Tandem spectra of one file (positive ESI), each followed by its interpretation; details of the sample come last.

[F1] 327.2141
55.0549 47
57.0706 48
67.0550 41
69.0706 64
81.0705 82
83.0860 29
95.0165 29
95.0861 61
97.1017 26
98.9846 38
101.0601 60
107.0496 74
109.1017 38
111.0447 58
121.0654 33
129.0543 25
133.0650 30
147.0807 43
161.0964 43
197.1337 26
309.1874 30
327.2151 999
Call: Fragments with one fitting formula: 121.0654 C8H9O+, 109.1017 C8H13+, 107.0496 C7H7O+, 101.0601 C5H9O2+, 97.1017 C7H13+, 95.0861 C7H11+, 83.0860 C6H11+. No confident formula. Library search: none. Retention time: 9.7 min.

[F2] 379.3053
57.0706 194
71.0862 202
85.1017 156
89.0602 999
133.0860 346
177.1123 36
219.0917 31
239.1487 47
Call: [M+H]+ of C20H42O6; a weak lead is 2-[2-[2-[2-(2-decoxyethoxy)ethoxy]ethoxy]ethoxy]ethanol, CCCCCCCCCCOCCOCCOCCOCCOCCO or something close to it. Class: Organooxygen compounds. Retention time: 9.9 min.
Peak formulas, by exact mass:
- 57.0706 C4H9+
- 71.0862 C5H11+
- 85.1017 C6H13+
- 89.0602 C4H9O2+
- 133.0860 C6H13O3+
- 239.1487 C10H23O6+ loss of C10H20
Chance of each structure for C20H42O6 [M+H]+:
- 2-[2-[2-[2-(2-decoxyethoxy)ethoxy]ethoxy]ethoxy]ethanol, CCCCCCCCCCOCCOCCOCCOCCOCCO, p=0.63
- CCCCCCC(C)CCOCCOCCOCCOCCOCCO, p=0.03
- none of these, p=0.34

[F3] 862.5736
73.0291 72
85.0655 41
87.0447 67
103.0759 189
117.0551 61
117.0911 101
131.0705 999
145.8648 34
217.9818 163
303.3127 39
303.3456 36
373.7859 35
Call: Fragments with one fitting formula: 131.0705 C6H11O3+, 117.0911 C6H13O2+, 117.0551 C5H9O3+, 103.0759 C5H11O2+. No confident formula. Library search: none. Retention time: 9.7 min.

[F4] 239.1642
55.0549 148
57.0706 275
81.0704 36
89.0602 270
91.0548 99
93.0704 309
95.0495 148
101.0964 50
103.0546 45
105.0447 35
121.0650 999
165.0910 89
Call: [M+H]+ of C14H22O3; best candidate, uncertain: 2-(2-butoxyethoxy)ethoxybenzene, CCCCOCCOCCOc1ccccc1. Class: Phenol ethers. Retention time: 9.6 min.
Peak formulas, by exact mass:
- 55.0549 C4H7+ loss of C10H16O3
- 57.0706 C4H9+ loss of C10H14O3
- 91.0548 C7H7+ loss of C7H16O3
- 93.0704 C7H9+ loss of C7H14O3
- 95.0495 C6H7O+ loss of C8H16O2
- 101.0964 C6H13O+ loss of C8H10O2
- 103.0546 C8H7+ loss of C6H16O3
- 121.0650 C8H9O+ loss of C6H14O2
- 165.0910 C10H13O2+ loss of C4H10O
Chance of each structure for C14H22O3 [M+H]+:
- 2-(2-butoxyethoxy)ethoxybenzene, CCCCOCCOCCOc1ccccc1, p=0.67
- none of these, p=0.33

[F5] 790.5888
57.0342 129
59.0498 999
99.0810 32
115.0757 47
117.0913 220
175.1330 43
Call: [M+NH4]+ of C39H80O14, probably CC(O)COC(C)COC(C)COC(C)COC(C)COC(C)COC(C)COC(C)COC(C)COC(C)COC(C)COC(C)COC(C)CO. Class: Organooxygen compounds. Retention time: 9.7 min.
Peak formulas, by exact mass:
- 57.0342 C3H5O+
- 59.0498 C3H7O+
- 115.0757 C6H11O2+
- 117.0913 C6H13O2+
- 175.1330 C9H19O3+
Chance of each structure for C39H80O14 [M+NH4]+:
- CC(O)COC(C)COC(C)COC(C)COC(C)COC(C)COC(C)COC(C)COC(C)COC(C)COC(C)COC(C)COC(C)CO, p=0.77
- none of these, p=0.23

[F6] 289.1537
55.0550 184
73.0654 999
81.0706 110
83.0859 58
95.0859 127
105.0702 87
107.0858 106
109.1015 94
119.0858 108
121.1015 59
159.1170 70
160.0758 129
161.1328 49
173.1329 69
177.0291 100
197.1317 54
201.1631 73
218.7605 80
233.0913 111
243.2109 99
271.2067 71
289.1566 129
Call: Best ion formula, uncertain: C16H21N2O3+. Retention time: 9.8 min.
Peak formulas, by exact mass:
- 55.0550 C4H7+
- 73.0654 C4H9O+
- 81.0706 C6H9+
- 83.0859 C6H11+
- 95.0859 C7H11+ loss of C9H10N2O3
- 105.0702 C8H9+ loss of C8H12N2O3
- 107.0858 C8H11+ loss of C8H10N2O3
- 109.1015 C8H13+ loss of C8H8N2O3
- 119.0858 C9H11+ loss of C7H10N2O3
- 121.1015 C9H13+ loss of C7H8N2O3
- 159.1170 C12H15+ loss of C4H6N2O3
- 160.0758 C10H10NO+ loss of C6H11NO2
- 161.1328 C12H17+ loss of C4H4N2O3
- 173.1329 C13H17+ loss of C3H4N2O3
- 177.0291 C8H5N2O3+ loss of C8H16
- 201.1631 C15H21+ loss of CN2O3
- 289.1566 C16H21N2O3+ (precursor)

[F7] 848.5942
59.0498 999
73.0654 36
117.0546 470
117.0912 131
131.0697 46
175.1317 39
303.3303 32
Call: Fragments with one fitting formula: 117.0912 C6H13O2+, 117.0546 C5H9O3+. No confident formula. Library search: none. Retention time: 9.7 min.

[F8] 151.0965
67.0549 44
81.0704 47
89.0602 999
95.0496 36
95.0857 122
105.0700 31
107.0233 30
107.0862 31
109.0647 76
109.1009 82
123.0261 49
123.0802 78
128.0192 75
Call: [M+H]+ of C6H14O4; a weak lead is Triethylene glycol, OCCOCCOCCO or something close to it. Class: Organooxygen compounds. Retention time: 9.9 min.
Peak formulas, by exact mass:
- 67.0549 C5H7+ loss of CH8O4
- 89.0602 C4H9O2+ loss of C2H6O2
Chance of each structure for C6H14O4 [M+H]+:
- Triethylene glycol, OCCOCCOCCO, p=0.45
- none of these, p=0.55

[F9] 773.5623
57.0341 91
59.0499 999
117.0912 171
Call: [M+H]+ of C39H80O14, probably CC(O)COC(C)COC(C)COC(C)COC(C)COC(C)COC(C)COC(C)COC(C)COC(C)COC(C)COC(C)COC(C)CO. Class: Organooxygen compounds. Retention time: 9.7 min.
Peak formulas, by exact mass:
- 57.0341 C3H5O+
- 59.0499 C3H7O+
- 117.0912 C6H13O2+
Chance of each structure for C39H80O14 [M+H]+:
- CC(O)COC(C)COC(C)COC(C)COC(C)COC(C)COC(C)COC(C)COC(C)COC(C)COC(C)COC(C)COC(C)CO, p=0.76
- none of these, p=0.24

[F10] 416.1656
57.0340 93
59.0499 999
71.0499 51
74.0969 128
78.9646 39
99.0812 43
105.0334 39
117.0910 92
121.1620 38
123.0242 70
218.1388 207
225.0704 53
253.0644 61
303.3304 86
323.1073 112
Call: Fragments with one fitting formula: 117.0910 C6H13O2+, 74.0969 C4H12N+, 57.0340 C3H5O+. No confident formula. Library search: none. Retention time: 9.9 min.

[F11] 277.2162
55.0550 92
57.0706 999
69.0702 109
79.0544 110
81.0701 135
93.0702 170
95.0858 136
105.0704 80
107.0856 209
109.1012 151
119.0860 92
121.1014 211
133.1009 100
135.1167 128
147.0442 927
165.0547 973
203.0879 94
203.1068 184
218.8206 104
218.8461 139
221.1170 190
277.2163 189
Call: Ion formula C18H29O2+; adduct and structure open. Retention time: 9.7 min.

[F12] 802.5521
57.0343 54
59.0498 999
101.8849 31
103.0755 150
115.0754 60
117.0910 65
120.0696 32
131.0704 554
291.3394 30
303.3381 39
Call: Fragments with one fitting formula: 131.0704 C6H11O3+, 117.0910 C6H13O2+, 115.0754 C6H11O2+, 103.0755 C5H11O2+. No confident formula. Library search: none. Retention time: 9.8 min.

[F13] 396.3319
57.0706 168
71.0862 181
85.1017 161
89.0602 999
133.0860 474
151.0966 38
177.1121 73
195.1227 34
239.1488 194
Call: [M+NH4]+ of C20H42O6; a weak lead is 2-[2-[2-[2-(2-decoxyethoxy)ethoxy]ethoxy]ethoxy]ethanol, CCCCCCCCCCOCCOCCOCCOCCOCCO or something close to it. Class: Organooxygen compounds. Retention time: 9.9 min.
Peak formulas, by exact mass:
- 57.0706 C4H9+
- 71.0862 C5H11+
- 85.1017 C6H13+
- 89.0602 C4H9O2+
- 133.0860 C6H13O3+
- 177.1121 C8H17O4+
- 239.1488 C10H23O6+ loss of C10H23N
Chance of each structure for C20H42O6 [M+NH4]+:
- 2-[2-[2-[2-(2-decoxyethoxy)ethoxy]ethoxy]ethoxy]ethanol, CCCCCCCCCCOCCOCCOCCOCCOCCO, p=0.52
- CCCCC(C)CCCCOCCOCCOCCOCCOCCO, p=0.06
- CCCCCCC(C)CCOCCOCCOCCOCCOCCO, p=0.05
- CC(C)CCCCCCCOCCOCCOCCOCCOCCO, p=0.04
- CCCCCC(C)CCCOCCOCCOCCOCCOCCO, p=0.04
- none of these, p=0.29

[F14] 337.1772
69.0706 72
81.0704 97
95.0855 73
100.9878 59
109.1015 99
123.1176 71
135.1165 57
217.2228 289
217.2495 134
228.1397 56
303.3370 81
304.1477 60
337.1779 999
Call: Ion formula C20H26NaO3+; adduct and structure open. Another ion of the same compound would help confirm this. Retention time: 9.7 min.

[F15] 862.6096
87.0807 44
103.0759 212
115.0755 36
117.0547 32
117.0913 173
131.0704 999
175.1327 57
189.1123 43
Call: Best ion formula, uncertain: C42H88NO16+. Retention time: 9.8 min.
Peak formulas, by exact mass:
- 87.0807 C5H11O+
- 103.0759 C5H11O2+
- 117.0913 C6H13O2+
- 131.0704 C6H11O3+
- 175.1327 C9H19O3+
- 189.1123 C9H17O4+
Chance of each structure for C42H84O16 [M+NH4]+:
- CC(O)COC(C)COC(C)COC(C)COC(C)COC(C)COC(C)COC(C)COC(C)COC(C)COC(C)COC(C)COC(C)COC(C)C(=O)O (in silico), p=0.08
- CC(O)COC(C)COC(C)COC(C)COC(C)COC(C)COC(C)COC(C)COC(C)COC(C)COC(C)COC(C)COC(C)COCCC(=O)O, p=0.05
- none of these, p=0.87

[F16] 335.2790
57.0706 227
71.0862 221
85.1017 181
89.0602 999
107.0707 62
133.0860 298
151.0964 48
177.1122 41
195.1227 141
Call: [M+H]+ of C18H38O5; a weak lead is 2-[2-[2-(2-decoxyethoxy)ethoxy]ethoxy]ethanol, CCCCCCCCCCOCCOCCOCCOCCO or something close to it. Class: Organooxygen compounds. Retention time: 9.9 min.
Peak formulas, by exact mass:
- 57.0706 C4H9+
- 71.0862 C5H11+
- 85.1017 C6H13+
- 107.0707 C4H11O3+
- 151.0964 C6H15O4+ loss of C12H24O
- 195.1227 C8H19O5+ loss of C10H20
Chance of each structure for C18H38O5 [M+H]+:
- 2-[2-[2-(2-decoxyethoxy)ethoxy]ethoxy]ethanol, CCCCCCCCCCOCCOCCOCCOCCO, p=0.70
- none of these, p=0.30

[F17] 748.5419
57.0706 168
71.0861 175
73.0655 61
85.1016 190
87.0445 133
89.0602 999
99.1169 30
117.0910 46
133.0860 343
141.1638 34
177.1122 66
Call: [M+NH4]+ of C36H74O14; a weak lead is CCCCCCCCCCOCCOCCOCCOCCOCCOCCOCCOCCOCCOCCOCCOCCOCCO or something close to it. Class: Organooxygen compounds. Retention time: 9.8 min.
Peak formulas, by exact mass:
- 57.0706 C4H9+
- 71.0861 C5H11+
- 73.0655 C4H9O+
- 85.1016 C6H13+
- 87.0445 C4H7O2+
- 89.0602 C4H9O2+
- 117.0910 C6H13O2+
- 133.0860 C6H13O3+
- 177.1122 C8H17O4+
Chance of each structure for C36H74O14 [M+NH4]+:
- CCCCCCCCCCOCCOCCOCCOCCOCCOCCOCCOCCOCCOCCOCCOCCOCCO, p=0.61
- none of these, p=0.39

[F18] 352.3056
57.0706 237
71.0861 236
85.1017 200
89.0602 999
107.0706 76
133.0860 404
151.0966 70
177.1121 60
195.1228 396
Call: [M+NH4]+ of C18H38O5; a weak lead is 2-[2-[2-(2-decoxyethoxy)ethoxy]ethoxy]ethanol, CCCCCCCCCCOCCOCCOCCOCCO or something close to it. Class: Organooxygen compounds. Retention time: 9.9 min.
Peak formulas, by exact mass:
- 57.0706 C4H9+
- 71.0861 C5H11+
- 85.1017 C6H13+
- 107.0706 C4H11O3+
- 151.0966 C6H15O4+
- 195.1228 C8H19O5+ loss of C10H23N
Chance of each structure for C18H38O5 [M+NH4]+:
- 2-[2-[2-(2-decoxyethoxy)ethoxy]ethoxy]ethanol, CCCCCCCCCCOCCOCCOCCOCCO, p=0.58
- 2-[2-[2-[2-(8-methylnonoxy)ethoxy]ethoxy]ethoxy]ethanol, CC(C)CCCCCCCOCCOCCOCCOCCO, p=0.08
- none of these, p=0.34

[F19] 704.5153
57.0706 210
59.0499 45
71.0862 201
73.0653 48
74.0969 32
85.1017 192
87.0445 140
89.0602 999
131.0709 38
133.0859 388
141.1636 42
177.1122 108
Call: [M+NH4]+ of C34H70O13; a weak lead is CCCCCCCCCCOCCOCCOCCOCCOCCOCCOCCOCCOCCOCCOCCOCCO or something close to it. Class: Organooxygen compounds. Retention time: 9.8 min.
Peak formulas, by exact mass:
- 57.0706 C4H9+
- 59.0499 C3H7O+
- 71.0862 C5H11+
- 73.0653 C4H9O+
- 85.1017 C6H13+
- 87.0445 C4H7O2+
- 89.0602 C4H9O2+
- 133.0859 C6H13O3+
- 141.1636 C10H21+
- 177.1122 C8H17O4+
Chance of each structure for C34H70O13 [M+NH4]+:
- CCCCCCCCCCOCCOCCOCCOCCOCCOCCOCCOCCOCCOCCOCCOCCO, p=0.58
- none of these, p=0.42

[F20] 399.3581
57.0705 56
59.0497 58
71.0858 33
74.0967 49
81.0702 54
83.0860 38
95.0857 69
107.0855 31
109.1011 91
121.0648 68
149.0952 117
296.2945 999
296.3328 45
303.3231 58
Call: Likely pendecamaine, CCCCCCCCCCCCCCCC(=O)NCCC[N+](C)(C)CC(=O)[O-] or a close isomer (C23H46N2O3, [M+H]+). Class: Carboxylic acids and derivatives. Retention time: 9.7 min.
Peak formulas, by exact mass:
- 57.0705 C4H9+
- 59.0497 C3H7O+
- 74.0967 C4H12N+
- 81.0702 C6H9+
- 95.0857 C7H11+
- 109.1011 C8H13+
- 121.0648 C8H9O+
- 296.2945 C19H38NO+ loss of C4H9NO2
Chance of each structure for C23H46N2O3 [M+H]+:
- pendecamaine, CCCCCCCCCCCCCCCC(=O)NCCC[N+](C)(C)CC(=O)[O-], p=0.77
- none of these, p=0.23

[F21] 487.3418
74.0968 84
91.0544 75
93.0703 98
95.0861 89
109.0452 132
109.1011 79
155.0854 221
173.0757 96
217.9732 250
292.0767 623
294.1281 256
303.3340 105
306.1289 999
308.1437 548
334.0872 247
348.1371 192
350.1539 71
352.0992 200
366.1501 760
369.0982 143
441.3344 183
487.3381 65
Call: Fragments with one fitting formula: 155.0854 C12H11+, 109.1011 C8H13+, 95.0861 C7H11+, 93.0703 C7H9+, 91.0544 C7H7+, 74.0968 C4H12N+. No confident formula. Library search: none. Retention time: 9.8 min.

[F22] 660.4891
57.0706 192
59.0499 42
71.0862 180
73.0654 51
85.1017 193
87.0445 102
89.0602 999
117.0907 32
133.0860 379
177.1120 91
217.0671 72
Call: [M+NH4]+ of C32H66O12; a weak lead is CCCCCCCCCCOCCOCCOCCOCCOCCOCCOCCOCCOCCOCCOCCO or something close to it. Class: Organooxygen compounds. Retention time: 9.8 min.
Peak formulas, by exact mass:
- 57.0706 C4H9+
- 59.0499 C3H7O+
- 71.0862 C5H11+
- 73.0654 C4H9O+
- 85.1017 C6H13+
- 87.0445 C4H7O2+
- 89.0602 C4H9O2+
- 133.0860 C6H13O3+
- 177.1120 C8H17O4+
Chance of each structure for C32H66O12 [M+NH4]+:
- CCCCCCCCCCOCCOCCOCCOCCOCCOCCOCCOCCOCCOCCOCCO, p=0.61
- none of these, p=0.39

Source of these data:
Source given for the study: environmental samples
MS platform: Q Exactive HF
Preparation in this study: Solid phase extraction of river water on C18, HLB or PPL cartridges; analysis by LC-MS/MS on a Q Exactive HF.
Extract: PPL solid phase extraction
Material: river water dissolved organic matter
Study: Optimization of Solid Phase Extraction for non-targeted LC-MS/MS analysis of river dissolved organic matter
